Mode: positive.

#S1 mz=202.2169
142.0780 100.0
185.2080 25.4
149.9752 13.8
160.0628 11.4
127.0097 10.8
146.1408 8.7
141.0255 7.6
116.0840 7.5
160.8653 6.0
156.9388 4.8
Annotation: Tentative composition C12H28NO+. A better scan would help confirm this. Some main peaks are unassigned, so the spectrum may be mixed. It comes off at 2655 s.

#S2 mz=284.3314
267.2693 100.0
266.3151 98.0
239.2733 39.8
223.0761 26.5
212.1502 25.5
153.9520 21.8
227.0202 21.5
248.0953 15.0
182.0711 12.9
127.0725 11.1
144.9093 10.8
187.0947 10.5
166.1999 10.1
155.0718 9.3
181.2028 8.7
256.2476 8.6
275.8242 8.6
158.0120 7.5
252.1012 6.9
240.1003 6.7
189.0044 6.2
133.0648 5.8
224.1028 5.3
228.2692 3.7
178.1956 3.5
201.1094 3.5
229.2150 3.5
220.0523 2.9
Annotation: Precursor loses C2H7N to 239.2733. Tentative composition C19H42N+. Some main peaks are unassigned, so the spectrum may be mixed. It comes off at 2638 s.

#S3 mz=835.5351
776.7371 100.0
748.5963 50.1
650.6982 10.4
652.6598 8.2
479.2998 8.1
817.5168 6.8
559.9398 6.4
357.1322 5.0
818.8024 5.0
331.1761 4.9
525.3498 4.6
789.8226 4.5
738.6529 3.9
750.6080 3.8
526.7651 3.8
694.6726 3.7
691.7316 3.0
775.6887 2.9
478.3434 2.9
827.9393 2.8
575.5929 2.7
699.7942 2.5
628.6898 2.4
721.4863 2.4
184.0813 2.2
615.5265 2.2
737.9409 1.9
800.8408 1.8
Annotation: Tentative composition C43H80O13P+. This ion alone may not settle the call. Some main peaks are unassigned, so the spectrum may be mixed. It comes off at 2628 s.

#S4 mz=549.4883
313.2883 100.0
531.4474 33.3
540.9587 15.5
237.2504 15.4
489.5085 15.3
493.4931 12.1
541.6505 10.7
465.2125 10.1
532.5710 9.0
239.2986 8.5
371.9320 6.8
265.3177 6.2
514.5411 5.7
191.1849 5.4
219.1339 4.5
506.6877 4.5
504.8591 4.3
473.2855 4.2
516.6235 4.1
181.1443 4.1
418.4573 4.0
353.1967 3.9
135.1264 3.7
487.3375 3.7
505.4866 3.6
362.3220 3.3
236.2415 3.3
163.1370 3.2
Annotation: The ion is C35H65O4+. A better scan would help confirm this. Some main peaks are unassigned, so the spectrum may be mixed. It comes off at 2627 s.

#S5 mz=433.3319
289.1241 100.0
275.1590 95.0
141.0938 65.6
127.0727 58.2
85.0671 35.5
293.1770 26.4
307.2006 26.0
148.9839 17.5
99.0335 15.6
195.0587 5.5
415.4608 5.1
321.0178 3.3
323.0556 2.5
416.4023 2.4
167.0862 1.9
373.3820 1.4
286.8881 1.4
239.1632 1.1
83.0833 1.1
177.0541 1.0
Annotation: Tentative composition C27H45O4+. This ion alone may not settle the call. Some main peaks are unassigned, so the spectrum may be mixed. It comes off at 2653 s.

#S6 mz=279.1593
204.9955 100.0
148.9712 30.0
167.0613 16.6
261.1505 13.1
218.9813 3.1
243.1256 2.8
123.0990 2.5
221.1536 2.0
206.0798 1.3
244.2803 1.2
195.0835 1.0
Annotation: The ion is C16H23O4+. A better scan would help confirm this. Some main peaks are unassigned, so the spectrum may be mixed. It comes off at 2644 s.

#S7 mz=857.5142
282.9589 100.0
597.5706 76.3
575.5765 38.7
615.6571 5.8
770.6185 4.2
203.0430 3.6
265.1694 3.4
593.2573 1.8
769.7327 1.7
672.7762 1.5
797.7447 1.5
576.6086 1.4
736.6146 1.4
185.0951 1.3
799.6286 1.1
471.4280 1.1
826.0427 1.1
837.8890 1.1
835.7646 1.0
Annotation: The ion is C43H79NaO13P+. A better scan would help confirm this. It comes off at 2623 s.

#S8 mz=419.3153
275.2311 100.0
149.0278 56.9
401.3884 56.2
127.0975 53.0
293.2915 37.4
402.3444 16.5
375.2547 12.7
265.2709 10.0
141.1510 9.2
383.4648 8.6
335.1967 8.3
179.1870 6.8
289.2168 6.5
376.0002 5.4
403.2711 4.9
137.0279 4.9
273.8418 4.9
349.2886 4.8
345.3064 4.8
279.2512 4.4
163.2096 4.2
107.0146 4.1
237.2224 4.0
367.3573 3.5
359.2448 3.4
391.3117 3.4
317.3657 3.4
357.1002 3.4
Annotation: Peaks explained: 375.2547 C23H35O4+, 289.2168 C19H29O2+. Tentative composition C26H43O4+. Some main peaks are unassigned, so the spectrum may be mixed. It comes off at 2631 s.

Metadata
Organism or sample type: Homo sapiens
MS platform: LTQ Orbitrap Velos
Treatment: mock infection (no virus)
Time: 12 h
Method: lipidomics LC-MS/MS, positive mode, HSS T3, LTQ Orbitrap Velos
Material: primary lung fibroblasts
Dataset: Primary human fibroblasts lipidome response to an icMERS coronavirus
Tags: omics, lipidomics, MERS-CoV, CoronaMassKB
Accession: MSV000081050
